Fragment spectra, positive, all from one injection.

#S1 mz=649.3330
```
120.081=2
121.084=2
125.070=1
171.112=4
199.108=9 (C9H15N2O3+)
200.110=4
233.128=2
292.127=12 (C12H19N3NaO4+)
307.789=2
343.126=2
370.125=2
393.190=4
405.211=10
416.209=2
421.185=3
439.196=21
460.210=2
461.223=5
506.272=2
518.236=2
535.260=2
536.153=4
536.247=100 (C26H35N5NaO6+)
552.274=3
574.311=2
640.182=2
649.331=96 (C32H46N6NaO7+ (precursor))
```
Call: [M+Na]+ of C32H46N6O7; a weak lead is Isoleucine, L-prolyl-phenylalanyl-prolylglycyl-prolyl-, CCC(C)C(NC(=O)C1CCCN1C(=O)CNC(=O)C1CCCN1C(=O)C(Cc1ccccc1)NC(=O)C1CCCN1)C(=O)O or something close to it. Likely class: Polypeptides. Estimated probability 0.67. RT = 284 s.
Chance of each structure for C32H46N6O7 [M+Na]+: Isoleucine, L-prolyl-phenylalanyl-prolylglycyl-prolyl-, CCC(C)C(NC(=O)C1CCCN1C(=O)CNC(=O)C1CCCN1C(=O)C(Cc1ccccc1)NC(=O)C1CCCN1)C(=O)O, p=0.67; CC(C)CC(NC(=O)C1CCCN1C(=O)CNC(=O)C1CCCN1C(=O)C(Cc1ccccc1)NC(=O)C1CCCN1)C(=O)O (in silico), p=0.03; none of these, p=0.30

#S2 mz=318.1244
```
98.060=10 (C5H8NO+)
144.081=4 (C10H10N+)
149.089=5
171.092=30 (C11H11N2+)
182.085=13
218.808=5
295.265=5
318.125=100 (C19H16N3O2+ (precursor))
```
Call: Tentative composition C19H16N3O2+. A better scan would help confirm this. Estimated probability 0.73. RT = 279 s

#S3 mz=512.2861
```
70.065=32 (C4H8N+)
74.060=9 (C3H8NO+)
85.028=4 (C4H5O2+)
86.096=54 (C5H12N+)
87.100=10
98.060=16 (C5H8NO+)
99.044=3
99.092=4
110.096=3
127.039=3
128.107=12 (C7H14NO+)
145.050=3
154.087=3
159.117=3
183.150=31
193.109=4
199.181=4
208.108=3
211.145=27
225.135=100 (C12H19NO3+•)
226.118=12
226.139=66
227.123=13
229.155=5
243.146=3
244.149=3
252.196=3
284.140=4
294.201=3
324.230=13 (C19H32O4+•)
332.223=29 (C20H30NO3+)
338.220=10
339.223=21
350.235=8
399.263=9
494.318=54
```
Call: Ion formula C26H42NO9+; adduct and structure open. A better scan would help confirm this. Estimated probability 0.98. RT = 290 s

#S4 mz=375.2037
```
70.065=6 (C4H8N+)
86.096=9 (C5H12N+)
116.071=3
130.065=27 (C9H8N+)
132.081=20 (C9H10N+)
144.081=5 (C10H10N+)
157.076=4 (C10H9N2+)
159.092=100 (C10H11N2+)
170.060=62 (C11H8NO+)
171.092=6 (C11H11N2+)
199.087=13 (C12H11N2O+)
227.082=13 (C13H11N2O2+)
244.107=4
```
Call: [M+H]+ of C19H26N4O4; a weak lead is CC(C)CC(NC(=O)CNC(=O)C(N)Cc1c[nH]c2ccccc12)C(=O)O or something close to it. Estimated probability 0.51. RT = 282 s

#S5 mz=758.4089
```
104.141=1
115.086=1
120.080=2
143.117=2
160.931=2
171.112=3
195.003=3
199.107=21 (C9H15N2O3+)
217.133=26 (C13H17N2O+)
227.102=38 (C10H15N2O4+)
229.118=13 (C10H17N2O4+)
245.128=10 (C14H17N2O2+)
247.129=2
268.165=5
273.157=2
292.209=2
326.170=5 (C15H24N3O5+)
343.407=2
344.133=4
344.181=100 (C15H26N3O6+)
387.239=4
415.236=5
471.224=3
491.251=4 (C24H35N4O7+)
588.303=39 (C29H42N5O8+)
617.552=3
666.313=2
758.416=3 (C37H56N7O10+ (precursor))
```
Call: Likely formula C37H55N7O10 ([M+H]+, ion C37H56N7O10+). Estimated probability 0.85. RT = 291 s.
Chance of each structure for C37H55N7O10 [M+H]+: CC(NC(=O)C(N)C(C)C)C(=O)N1CCCC1C(=O)NC(Cc1ccccc1)C(=O)N1CCCC1C(=O)NC(CCC(=O)O)C(=O)NC(C(=O)O)C(C)C (in silico), p=0.22; none of these, p=0.78

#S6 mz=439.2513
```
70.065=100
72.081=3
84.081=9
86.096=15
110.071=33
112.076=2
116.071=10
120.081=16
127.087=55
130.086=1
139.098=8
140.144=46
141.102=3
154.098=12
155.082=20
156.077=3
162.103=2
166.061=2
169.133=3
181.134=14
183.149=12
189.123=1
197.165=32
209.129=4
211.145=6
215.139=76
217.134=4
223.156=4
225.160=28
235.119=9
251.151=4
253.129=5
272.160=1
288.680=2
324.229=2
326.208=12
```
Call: By mass alone: 155.082 C7H11N2O2+, 154.098 C7H12N3O+, 140.144 C9H18N+, 139.098 C6H11N4+, 127.087 C6H11N2O+, 120.081 C8H10N+, 116.071 C5H10NO2+, 110.071 C5H8N3+, 86.096 C5H12N+, 84.081 C5H10N+, 70.065 C4H8N+. Formula: undetermined. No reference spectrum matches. RT = 284 s

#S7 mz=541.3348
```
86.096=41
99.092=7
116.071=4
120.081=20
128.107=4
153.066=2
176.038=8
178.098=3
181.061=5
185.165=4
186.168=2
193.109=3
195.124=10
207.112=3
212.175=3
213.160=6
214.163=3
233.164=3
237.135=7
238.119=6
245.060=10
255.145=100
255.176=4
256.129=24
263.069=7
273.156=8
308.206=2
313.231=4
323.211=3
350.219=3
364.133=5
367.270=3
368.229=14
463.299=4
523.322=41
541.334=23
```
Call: Neutral losses: H2O to 523.322. By mass alone: 120.081 C8H10N+, 99.092 C5H11N2+, 86.096 C5H12N+. Formula: undetermined. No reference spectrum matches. RT = 287 s

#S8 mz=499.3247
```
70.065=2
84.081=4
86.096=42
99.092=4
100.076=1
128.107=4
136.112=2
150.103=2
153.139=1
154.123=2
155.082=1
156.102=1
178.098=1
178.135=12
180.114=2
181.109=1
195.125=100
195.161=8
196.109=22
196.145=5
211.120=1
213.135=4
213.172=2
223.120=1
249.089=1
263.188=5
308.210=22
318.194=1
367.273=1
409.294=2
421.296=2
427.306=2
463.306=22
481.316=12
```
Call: By mass alone: 86.096 C5H12N+. Formula: undetermined. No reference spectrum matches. RT = 284 s

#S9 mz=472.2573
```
70.065=64 (C4H8N+)
85.040=1
86.096=7 (C5H12N+)
98.060=3
120.081=4 (C8H10N+)
126.055=2
127.087=25 (C6H11N2O+)
130.065=4
132.081=9 (C9H10N+)
144.081=4 (C10H10N+)
155.081=22 (C7H11N2O2+)
159.092=100 (C10H11N2+)
170.060=2
187.087=4 (C11H11N2O+)
200.139=1
212.102=1
216.114=9 (C12H14N3O+)
217.134=6 (C13H17N2O+)
228.134=2
244.108=15 (C13H14N3O2+)
245.130=2
279.171=2
284.139=1
301.155=19 (C17H21N2O3+)
313.167=2
318.182=11 (C17H24N3O3+)
341.161=15 (C18H21N4O3+)
359.172=2
360.192=1
375.203=1
376.223=2
472.255=5 (C24H34N5O5+ (precursor))
```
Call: [M+H]+ of C24H33N5O5; a weak lead is CC(C)CC(NC(=O)C(Cc1c[nH]c2ccccc12)NC(=O)C1CCCN1C(=O)CN)C(=O)O or something close to it. Likely class: Polypeptides. Estimated probability 0.52. RT = 292 s.
Chance of each structure for C24H33N5O5 [M+H]+: CC(C)CC(NC(=O)C(Cc1c[nH]c2ccccc12)NC(=O)C1CCCN1C(=O)CN)C(=O)O, p=0.06; CCC(C)C(NC(=O)C(Cc1c[nH]c2ccccc12)NC(=O)C1CCCN1C(=O)CN)C(=O)O (in silico), p=0.04; none of these, p=0.90

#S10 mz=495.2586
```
70.065=5 (C4H8N+)
86.096=40 (C5H12N+)
128.107=3
138.053=7 (C5H9NNaO2+)
188.069=11 (C9H11NNaO2+)
195.124=6 (C9H15N4O+)
198.052=4 (C10H9NNaO2+)
209.105=4
209.140=100 (C10H17N4O+)
209.163=3
210.124=21 (C10H16N3O2+)
217.095=6 (C10H14N2NaO2+)
227.114=2
227.149=5
235.106=3
251.137=7 (C11H20N2NaO3+)
277.201=4
285.122=26 (C14H18N2NaO3+)
322.224=21 (C19H29N3Na+)
382.174=71 (C19H25N3NaO4+)
382.230=2
398.206=3
435.307=2
455.397=2
477.318=25
495.257=44 (C25H36N4NaO5+ (precursor))
```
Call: Likely formula C25H36N4O5 ([M+Na]+, ion C25H36N4NaO5+). Likely class: Polypeptides. A better scan would help confirm this. Estimated probability 0.92. RT = 290 s.
Chance of each structure for C25H36N4O5 [M+Na]+: CCC(C)C(NC(=O)C1CCCN1C(=O)C(Cc1ccccc1)NC(=O)C1CCCN1)C(=O)O (in silico), p=0.16; CC(C)CC(NC(=O)C1CCCN1C(=O)C(Cc1ccccc1)NC(=O)C1CCCN1)C(=O)O (in silico), p=0.04; none of these, p=0.80

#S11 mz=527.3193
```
72.081=6 (C4H10N+)
86.096=40 (C5H12N+)
128.107=3
141.036=2
178.122=3
181.108=19 (C8H13N4O+)
182.093=3
193.108=11 (C9H13N4O+)
193.131=2
194.092=2
205.108=3
206.117=3
212.110=11
223.119=7 (C10H15N4O2+)
224.104=3
240.105=5
241.129=100 (C10H17N4O3+)
242.114=21 (C10H16N3O4+)
251.114=3
253.137=2
258.116=2
259.139=5 (C10H19N4O4+)
278.114=3
281.132=2
294.192=3
306.193=3
309.127=2
309.194=3
318.194=2
354.213=19 (C16H28N5O4+)
392.163=4
410.174=2
449.284=3
491.297=3
509.307=42 (C24H41N6O6+)
527.318=20 (C24H43N6O7+ (precursor))
```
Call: Tentative composition C24H43N6O7+. Estimated probability 0.73. RT = 285 s

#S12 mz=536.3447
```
84.044=8 (C4H6NO+)
86.096=49 (C5H12N+)
98.060=25 (C5H8NO+)
120.081=9 (C8H10N+)
126.055=13 (C6H8NO2+)
141.958=5
166.087=6
167.118=7 (C9H15N2O+)
183.150=100 (C10H19N2O+)
211.145=72 (C11H19N2O2+)
215.892=5
217.134=11 (C13H17N2O+)
226.120=16
231.172=11
252.145=6
276.135=11 (C14H18N3O3+)
277.120=8 (C14H17N2O4+)
308.198=19
324.228=5 (C17H30N3O3+)
326.211=8 (C21H28NO2+)
328.224=40
421.284=5
425.278=98
```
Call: Likely formula C27H45N5O6 ([M+H]+, ion C27H46N5O6+). A better scan would help confirm this. Estimated probability 0.77. RT = 282 s

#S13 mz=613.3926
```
86.096=16 (C5H12N+)
99.091=5 (C5H11N2+)
112.112=7 (C7H14N+)
169.134=38 (C9H17N2O+)
183.149=24 (C10H19N2O+)
184.155=8
187.144=6 (C9H19N2O2+)
197.129=100 (C10H17N2O2+)
211.145=11
282.219=8
286.177=6 (C13H24N3O4+)
309.664=6
310.214=85
324.229=8 (C17H30N3O3+)
395.305=7 (C26H39N2O+)
423.299=34 (C27H39N2O2+)
524.345=8 (C26H46N5O6+)
613.401=9
```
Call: Tentative composition C29H53N6O8+. A better scan would help confirm this. Estimated probability 0.68. RT = 292 s

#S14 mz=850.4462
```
105.070=2
132.081=43 (C9H10N+)
139.087=2
167.081=12 (C8H11N2O2+)
183.149=10 (C10H19N2O+)
201.139=84 (C13H17N2+)
213.087=3
229.108=2
229.134=41 (C14H17N2O+)
230.114=48 (C9H16N3O4+)
230.140=2
236.140=6 (C12H18N3O2+)
252.136=2
252.170=3
255.112=2
257.097=3
257.129=100 (C15H17N2O2+)
257.160=3
264.135=6 (C13H18N3O3+)
314.150=5 (C17H20N3O3+)
349.224=33
354.181=5 (C20H24N3O3+)
377.219=15
411.204=52
440.251=5
480.259=2
496.292=8
508.257=7
524.288=6
589.299=2
593.345=37
606.325=6
621.340=61
718.188=2
833.429=4
850.444=61 (C42H60N9O10+ (precursor))
```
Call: Tentative composition C42H60N9O10+. Estimated probability 0.59. RT = 281 s

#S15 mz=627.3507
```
86.096=2
120.081=3
127.086=14 (C6H11N2O+)
155.081=18 (C7H11N2O2+)
183.149=5 (C10H19N2O+)
217.134=20 (C13H17N2O+)
229.155=88 (C11H21N2O3+)
240.171=2
245.129=12 (C14H17N2O2+)
252.134=4
268.166=1
270.145=4 (C12H20N3O4+)
286.176=31 (C13H24N3O4+)
302.150=1
337.223=7
342.181=1
365.218=4
371.208=1
383.229=100 (C18H31N4O5+)
399.203=4 (C21H27N4O4+)
530.296=3
627.348=10 (C32H47N6O7+ (precursor))
```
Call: [M+H]+ of C32H46N6O7; probably Isoleucine, L-prolyl-phenylalanyl-prolylglycyl-prolyl-, CCC(C)C(NC(=O)C1CCCN1C(=O)CNC(=O)C1CCCN1C(=O)C(Cc1ccccc1)NC(=O)C1CCCN1)C(=O)O or a near isomer. Estimated probability 0.72. RT = 285 s.
Chance of each structure for C32H46N6O7 [M+H]+: Isoleucine, L-prolyl-phenylalanyl-prolylglycyl-prolyl-, CCC(C)C(NC(=O)C1CCCN1C(=O)CNC(=O)C1CCCN1C(=O)C(Cc1ccccc1)NC(=O)C1CCCN1)C(=O)O, p=0.72; CC(C)CC(NC(=O)C1CCCN1C(=O)CNC(=O)C1CCCN1C(=O)C(Cc1ccccc1)NC(=O)C1CCCN1)C(=O)O (in silico), p=0.03; none of these, p=0.25

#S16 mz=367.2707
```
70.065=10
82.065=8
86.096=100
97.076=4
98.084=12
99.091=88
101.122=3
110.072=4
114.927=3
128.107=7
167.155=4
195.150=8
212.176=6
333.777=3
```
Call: Candidate ion formulas, none certain: C19H35N4O3+ 0.66. The first would be C19H34N4O3 as [M+H]+. Assuming C19H35N4O3+: fragments: 212.176 C11H22N3O+, 195.150 C11H19N2O+, 167.155 C10H19N2+, 128.107 C7H14NO+, 99.091 C5H11N2+, 86.096 C5H12N+, 82.065 C5H8N+, 70.065 C4H8N+. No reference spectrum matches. RT = 292 s

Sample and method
Sample origin: Burkholderia
MS platform: Orbitrap ID-X
Run details: extract: butanol; method: Orbitrap ID-X LC-MS/MS; medium: M20
Study: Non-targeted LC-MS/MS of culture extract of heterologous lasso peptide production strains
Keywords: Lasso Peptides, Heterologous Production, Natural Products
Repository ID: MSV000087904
